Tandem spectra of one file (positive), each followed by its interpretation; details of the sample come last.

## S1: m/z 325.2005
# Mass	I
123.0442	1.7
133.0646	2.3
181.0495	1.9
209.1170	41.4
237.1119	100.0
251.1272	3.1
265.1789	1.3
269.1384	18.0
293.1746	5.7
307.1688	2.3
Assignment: C18H29O5+; most likely C18H28O5 as [M+H]+. No structure assigned. (p = 0.82). Retention 11.8 min.
Peak assignments: 209.1170 = C12H17O3+; 237.1119 = C13H17O4+ (loss of C5H12O); 269.1384 = C14H21O5+ (loss of C4H8); 293.1746 = C17H25O4+ (loss of CH4O)

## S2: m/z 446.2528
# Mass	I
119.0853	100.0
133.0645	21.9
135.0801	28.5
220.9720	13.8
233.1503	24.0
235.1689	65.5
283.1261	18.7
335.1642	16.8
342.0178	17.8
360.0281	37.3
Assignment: C25H36NO6+; most likely C25H32O6 as [M+NH4]+. No structure assigned. A better scan would help confirm this. (p = 0.71). Retention 11.8 min.
Peak assignments: 119.0853 = C9H11+; 133.0645 = C9H9O+; 135.0801 = C9H11O+; 235.1689 = C15H23O2+; 335.1642 = C22H23O3+

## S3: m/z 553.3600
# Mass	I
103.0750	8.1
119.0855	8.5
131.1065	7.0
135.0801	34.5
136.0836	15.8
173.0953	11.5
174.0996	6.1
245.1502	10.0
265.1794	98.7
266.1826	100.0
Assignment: Low-mass fragments fit 131.1065 C7H15O2+, 119.0855 C9H11+. Retention 11.8 min.

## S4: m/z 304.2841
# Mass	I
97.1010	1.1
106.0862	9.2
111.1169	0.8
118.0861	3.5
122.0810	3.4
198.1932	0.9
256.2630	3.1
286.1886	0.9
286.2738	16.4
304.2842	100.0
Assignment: [M+H]+ of C17H37NO3; a weak lead is N,N-bis(2-hydroxyethyl)tridecan-1-amine oxide, CCCCCCCCCCCCC[N+]([O-])(CCO)CCO or something close to it. (p = 0.68). Retention 11.8 min.
Chance of each structure for C17H37NO3 [M+H]+: N,N-bis(2-hydroxyethyl)tridecan-1-amine oxide, CCCCCCCCCCCCC[N+]([O-])(CCO)CCO: 0.68; other: 0.32
Peak assignments: 97.1010 = C7H13+; 106.0862 = C4H12NO2+; 111.1169 = C8H15+; 118.0861 = C5H12NO2+; 122.0810 = C4H12NO3+; 256.2630 = C16H34NO+ (loss of CH4O2); 286.2738 = C17H36NO2+ (loss of H2O); 304.2842 = precursor

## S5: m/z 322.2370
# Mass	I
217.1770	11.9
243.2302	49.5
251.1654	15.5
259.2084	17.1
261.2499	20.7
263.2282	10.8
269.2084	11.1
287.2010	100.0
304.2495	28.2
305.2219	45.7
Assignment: The ion is C19H32NO3+. Retention 12.0 min.

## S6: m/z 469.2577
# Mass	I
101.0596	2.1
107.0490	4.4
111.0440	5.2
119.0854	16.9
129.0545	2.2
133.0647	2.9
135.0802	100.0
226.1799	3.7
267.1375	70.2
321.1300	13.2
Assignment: Best ion formula, uncertain: C28H37O6+. A better scan would help confirm this. (p = 0.81). Retention 12.0 min.
Peak assignments: 107.0490 = C7H7O+; 111.0440 = C6H7O2+; 119.0854 = C9H11+; 135.0802 = C9H11O+; 267.1375 = C18H19O2+

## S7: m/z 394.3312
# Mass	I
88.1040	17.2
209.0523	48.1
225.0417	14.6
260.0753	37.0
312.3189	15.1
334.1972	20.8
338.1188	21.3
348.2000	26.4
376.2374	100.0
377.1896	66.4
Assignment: Best ion formula, uncertain: C24H44NO3+. Much of the strong signal is not assigned to this ion. Retention 12.0 min.

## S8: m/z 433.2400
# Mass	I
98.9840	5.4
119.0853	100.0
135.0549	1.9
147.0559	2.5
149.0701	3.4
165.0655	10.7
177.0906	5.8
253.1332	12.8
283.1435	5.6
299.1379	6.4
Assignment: Low-mass fragments fit 119.0853 C9H11+. Retention 12.2 min.

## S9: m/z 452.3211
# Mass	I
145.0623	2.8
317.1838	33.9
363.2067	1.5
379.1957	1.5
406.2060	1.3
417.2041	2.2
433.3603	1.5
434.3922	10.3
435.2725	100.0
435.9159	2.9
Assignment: The ion is C22H46NO8+. A better scan would help confirm this. Much of the strong signal is not assigned to this ion. Retention 12.3 min.

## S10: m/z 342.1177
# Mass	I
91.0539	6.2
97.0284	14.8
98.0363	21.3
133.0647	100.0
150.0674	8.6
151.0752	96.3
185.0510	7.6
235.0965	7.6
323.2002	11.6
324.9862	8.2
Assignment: Ranked ion formulas (unconfirmed): C15H20NO8+ (score 0.51, explains 68%); C16H24NO3S2+ (score 0.13, explains 74%). Top candidate: [M+NH4]+ of C15H16O8. If C15H20NO8+: peaks explained: 235.0965 C13H15O4+, 151.0752 C9H11O2+, 133.0647 C9H9O+, 97.0284 C5H5O2+, 91.0539 C7H7+. Retention 12.3 min.

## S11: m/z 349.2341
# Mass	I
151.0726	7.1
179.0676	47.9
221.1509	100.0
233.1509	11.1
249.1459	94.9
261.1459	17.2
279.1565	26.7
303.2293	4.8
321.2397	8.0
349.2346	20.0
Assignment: Ranked ion formulas (unconfirmed): C19H34NaO4+ (score 0.30, explains 98%). Retention 12.4 min.

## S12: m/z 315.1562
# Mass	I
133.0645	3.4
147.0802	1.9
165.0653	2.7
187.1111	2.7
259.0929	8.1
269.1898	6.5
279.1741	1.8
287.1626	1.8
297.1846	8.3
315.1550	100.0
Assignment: Best ion formula, uncertain: C17H24NaO4+. Another ion of the same compound would help confirm this. (p = 0.73). Retention 12.4 min.
Peak assignments: 133.0645 = C9H9O+; 147.0802 = C10H11O+; 187.1111 = C13H15O+; 259.0929 = C13H16NaO4+ (loss of C4H8); 287.1626 = C16H24NaO3+ (loss of CO); 315.1550 = precursor

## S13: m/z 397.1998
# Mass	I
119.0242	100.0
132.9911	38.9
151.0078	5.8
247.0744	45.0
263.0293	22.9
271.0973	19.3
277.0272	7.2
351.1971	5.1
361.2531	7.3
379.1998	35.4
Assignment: Best ion formula, uncertain: C24H29O5+. A better scan would help confirm this. Much of the strong signal is not assigned to this ion. Retention 12.4 min.

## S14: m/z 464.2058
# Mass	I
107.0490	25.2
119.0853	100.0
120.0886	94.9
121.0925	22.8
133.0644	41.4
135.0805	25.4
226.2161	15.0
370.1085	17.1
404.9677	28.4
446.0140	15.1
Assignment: Low-mass fragments fit 135.0805 C9H11O+, 119.0853 C9H11+, 107.0490 C7H7O+. Retention 12.5 min.

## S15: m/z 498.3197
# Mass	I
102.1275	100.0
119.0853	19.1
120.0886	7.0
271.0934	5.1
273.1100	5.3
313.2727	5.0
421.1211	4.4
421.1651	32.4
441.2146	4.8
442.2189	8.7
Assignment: Low-mass fragments fit 119.0853 C9H11+, 102.1275 C6H16N+. Retention 12.6 min.

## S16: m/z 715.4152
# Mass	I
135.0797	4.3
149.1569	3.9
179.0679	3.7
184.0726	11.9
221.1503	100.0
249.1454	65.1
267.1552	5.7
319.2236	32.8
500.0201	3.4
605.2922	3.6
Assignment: Ranked ion formulas (unconfirmed): C42H60NaO8+ (score 0.13, explains 59%); C39H59N2O10+ (score 0.10, explains 59%). Retention 12.6 min.

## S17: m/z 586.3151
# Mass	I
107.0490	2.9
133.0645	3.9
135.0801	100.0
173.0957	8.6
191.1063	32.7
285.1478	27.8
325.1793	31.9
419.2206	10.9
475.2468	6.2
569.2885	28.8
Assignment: [M+NH4]+ of C36H40O6; a weak lead is CC(C)(c1ccc(O)cc1)c1ccc(OCC(O)COc2ccc(C(C)(C)c3ccc(OCC4CO4)cc3)cc2)cc1 or something close to it. (p = 0.50). Retention 12.6 min.
Chance of each structure for C36H40O6 [M+NH4]+: CC(C)(c1ccc(O)cc1)c1ccc(OCC(O)COc2ccc(C(C)(C)c3ccc(OCC4CO4)cc3)cc2)cc1: 0.22; CC1(C)c2ccc(cc2)OCC(O)COc2ccc(cc2)C(C)(C)c2ccc(cc2)OCC(O)COc2ccc1cc2: 0.22; other: 0.56
Peak assignments: 135.0801 = C9H11O+; 173.0957 = C12H13O+; 191.1063 = C12H15O2+; 285.1478 = C18H21O3+; 325.1793 = C21H25O3+; 419.2206 = C27H31O4+; 475.2468 = C30H35O5+; 569.2885 = C36H41O6+ (loss of NH3)

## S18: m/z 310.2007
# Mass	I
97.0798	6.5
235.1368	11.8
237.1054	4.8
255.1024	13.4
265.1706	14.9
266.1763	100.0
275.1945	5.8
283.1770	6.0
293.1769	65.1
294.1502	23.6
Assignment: The ion is C17H28NO4+. A better scan would help confirm this. Retention 12.7 min.

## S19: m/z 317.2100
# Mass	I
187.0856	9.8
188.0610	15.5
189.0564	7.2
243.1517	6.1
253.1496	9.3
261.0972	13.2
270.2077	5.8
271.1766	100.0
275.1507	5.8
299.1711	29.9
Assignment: The ion is C20H29O3+. A better scan would help confirm this. Much of the strong signal is not assigned to this ion. Retention 12.8 min.

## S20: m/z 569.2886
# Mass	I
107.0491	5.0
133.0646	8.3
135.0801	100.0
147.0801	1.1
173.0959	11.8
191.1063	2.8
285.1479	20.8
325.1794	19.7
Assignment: [M+H]+ of C36H40O6; a weak lead is CC(C)(c1ccc(O)cc1)c1ccc(OCC(O)COc2ccc(C(C)(C)c3ccc(OCC4CO4)cc3)cc2)cc1 or something close to it. Class: Benzene and substituted derivatives. (p = 0.51). Retention 12.8 min.
Chance of each structure for C36H40O6 [M+H]+: CC1(C)c2ccc(cc2)OCC(O)COc2ccc(cc2)C(C)(C)c2ccc(cc2)OCC(O)COc2ccc1cc2: 0.30; CC(C)(c1ccc(O)cc1)c1ccc(OCC(O)COc2ccc(C(C)(C)c3ccc(OCC4CO4)cc3)cc2)cc1: 0.25; other: 0.45
Peak assignments: 107.0491 = C7H7O+; 133.0646 = C9H9O+; 135.0801 = C9H11O+; 173.0959 = C12H13O+; 285.1479 = C18H21O3+; 325.1794 = C21H25O3+

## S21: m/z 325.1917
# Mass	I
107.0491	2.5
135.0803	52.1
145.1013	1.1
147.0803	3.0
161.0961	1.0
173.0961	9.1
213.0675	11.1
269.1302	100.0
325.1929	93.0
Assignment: Ranked ion formulas (unconfirmed): C18H30O3P+ (score 0.27, explains 100%); C19H30ClO2+ (score 0.12, explains 100%). Mass differences fit C4H8 to 269.1302. Low-mass fragments fit 135.0803 C9H11O+. Retention 12.9 min.

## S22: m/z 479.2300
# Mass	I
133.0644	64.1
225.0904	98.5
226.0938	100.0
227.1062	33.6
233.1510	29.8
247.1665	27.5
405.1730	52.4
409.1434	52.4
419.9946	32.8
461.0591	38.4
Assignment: Not annotated. Retention 13.0 min.

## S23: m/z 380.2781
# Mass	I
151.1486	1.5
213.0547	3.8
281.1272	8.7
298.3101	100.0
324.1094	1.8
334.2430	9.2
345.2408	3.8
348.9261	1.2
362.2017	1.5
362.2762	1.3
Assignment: Best ion formula, uncertain: C22H38NO4+. A better scan would help confirm this. Much of the strong signal is not assigned to this ion. Retention 13.2 min.

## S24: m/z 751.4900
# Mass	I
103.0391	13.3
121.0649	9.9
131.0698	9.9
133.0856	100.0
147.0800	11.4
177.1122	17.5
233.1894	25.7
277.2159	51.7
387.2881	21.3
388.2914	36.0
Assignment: Low-mass fragments fit 121.0649 C8H9O+, 103.0391 C4H7O3+. Retention 13.4 min.

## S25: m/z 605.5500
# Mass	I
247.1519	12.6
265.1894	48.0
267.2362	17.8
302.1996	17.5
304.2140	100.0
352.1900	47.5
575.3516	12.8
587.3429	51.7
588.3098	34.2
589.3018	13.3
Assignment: Best ion formula, uncertain: C39H73O4+. Much of the strong signal is not assigned to this ion. Retention 13.4 min.

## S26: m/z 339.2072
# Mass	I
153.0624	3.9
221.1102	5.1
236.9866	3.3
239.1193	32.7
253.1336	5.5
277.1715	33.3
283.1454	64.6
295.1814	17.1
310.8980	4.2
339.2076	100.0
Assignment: Ranked ion formulas (unconfirmed): C19H32O3P+ (score 0.15, explains 66%). Mass differences fit C4H8 to 283.1454. Retention 13.4 min.

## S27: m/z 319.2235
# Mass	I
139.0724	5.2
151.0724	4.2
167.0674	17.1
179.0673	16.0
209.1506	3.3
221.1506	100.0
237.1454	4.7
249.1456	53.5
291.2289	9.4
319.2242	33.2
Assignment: Ranked ion formulas (unconfirmed): C18H32NaO3+ (score 0.17, explains 90%). Retention 13.5 min.

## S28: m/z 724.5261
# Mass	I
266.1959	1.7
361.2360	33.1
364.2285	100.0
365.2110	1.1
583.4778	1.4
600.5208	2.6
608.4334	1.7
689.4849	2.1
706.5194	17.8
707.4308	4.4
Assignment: The ion is C41H75NO7P+. A better scan would help confirm this. (p = 0.95). Retention 13.7 min.
Peak assignments: 361.2360 = C22H33O4+; 364.2285 = C24H30NO2+; 706.5194 = C41H73NO6P+ (loss of H2O)

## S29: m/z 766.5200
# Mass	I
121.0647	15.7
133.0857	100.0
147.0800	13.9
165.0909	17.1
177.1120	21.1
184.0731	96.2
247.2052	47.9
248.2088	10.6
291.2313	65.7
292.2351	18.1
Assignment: Low-mass fragments fit 121.0647 C8H9O+. Retention 14.0 min.

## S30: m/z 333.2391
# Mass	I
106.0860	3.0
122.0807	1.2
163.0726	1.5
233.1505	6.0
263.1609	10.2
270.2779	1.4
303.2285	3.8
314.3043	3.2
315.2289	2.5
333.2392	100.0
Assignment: Ranked ion formulas (unconfirmed): C16H33N2O5+ (score 0.20, explains 56%). Mass differences fit H2O to 315.2289, CH2O to 303.2285. Low-mass fragments fit 122.0807 C4H12NO3+, 106.0860 C4H12NO2+. Retention 14.4 min.

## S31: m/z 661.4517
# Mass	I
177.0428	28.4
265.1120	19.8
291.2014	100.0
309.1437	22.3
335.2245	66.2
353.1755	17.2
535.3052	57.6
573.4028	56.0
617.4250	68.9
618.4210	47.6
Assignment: Best ion formula, uncertain: C35H65O11+. A better scan would help confirm this. Much of the strong signal is not assigned to this ion. Retention 14.5 min.

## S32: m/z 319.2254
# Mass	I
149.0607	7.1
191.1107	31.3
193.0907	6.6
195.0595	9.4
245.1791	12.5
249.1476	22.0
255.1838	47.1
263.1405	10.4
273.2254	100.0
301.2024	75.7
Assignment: Best ion formula, uncertain: C20H31O3+. Much of the strong signal is not assigned to this ion. Retention 14.6 min.

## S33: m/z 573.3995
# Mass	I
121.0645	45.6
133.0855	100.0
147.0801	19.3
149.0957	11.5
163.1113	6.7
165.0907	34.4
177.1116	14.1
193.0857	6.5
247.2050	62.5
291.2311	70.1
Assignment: [M+H]+ of C31H56O9; best candidate, uncertain: CCCCCCCCCc1ccc(OCCOCCOCCOCCOCCOCCOCCOCCO)cc1. (p = 0.54). Retention 14.7 min.
Chance of each structure for C31H56O9 [M+H]+: CCCCCCCCCc1ccc(OCCOCCOCCOCCOCCOCCOCCOCCO)cc1: 0.54; CCCCCCC(C)(C)c1ccc(OCCOCCOCCOCCOCCOCCOCCOCCO)cc1: 0.03; CCC(C)CCC(CC)c1ccc(OCCOCCOCCOCCOCCOCCOCCOCCO)cc1: 0.03; other: 0.40
Peak assignments: 121.0645 = C8H9O+; 147.0801 = C10H11O+; 149.0957 = C10H13O+; 163.1113 = C11H15O+; 165.0907 = C10H13O2+; 193.0857 = C11H13O3+; 247.2050 = C17H27O+; 291.2311 = C19H31O2+

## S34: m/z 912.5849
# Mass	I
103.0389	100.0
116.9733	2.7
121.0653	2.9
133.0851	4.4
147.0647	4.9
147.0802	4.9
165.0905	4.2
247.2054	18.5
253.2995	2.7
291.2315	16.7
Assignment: C45H86NO17+; most likely C45H82O17 as [M+NH4]+. No structure assigned. (p = 0.81). Retention 14.8 min.
Chance of each structure for C45H82O17 [M+NH4]+: CCCCCCCCCc1ccc(OCCOCCOCCOCCOCCOCCOCCOCCOCCOCCOCCOCCOCCOCCOCC(=O)O)cc1 (in silico): 0.19; CCC(C)CCC(CC)c1ccc(OCCOCCOCCOCCOCCOCCOCCOCCOCCOCCOCCOCCOCCOCCOCC(=O)O)cc1: 0.05; other: 0.76
Peak assignments: 103.0389 = C4H7O3+; 133.0851 = C6H13O3+; 147.0647 = C6H11O4+; 147.0802 = C10H11O+; 165.0905 = C10H13O2+; 247.2054 = C17H27O+; 291.2315 = C19H31O2+

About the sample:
Sample origin: Homo sapiens
MS platform: LTQ Orbitrap Velos
Preparation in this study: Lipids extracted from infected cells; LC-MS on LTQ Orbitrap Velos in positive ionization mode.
Dose: MOI 5
Time: 12 h post-infection
Method: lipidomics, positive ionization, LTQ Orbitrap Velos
Treatment: icSARS-CoV delta ORF6 mutant infection
Material: cells
Strain: 2B4
Title: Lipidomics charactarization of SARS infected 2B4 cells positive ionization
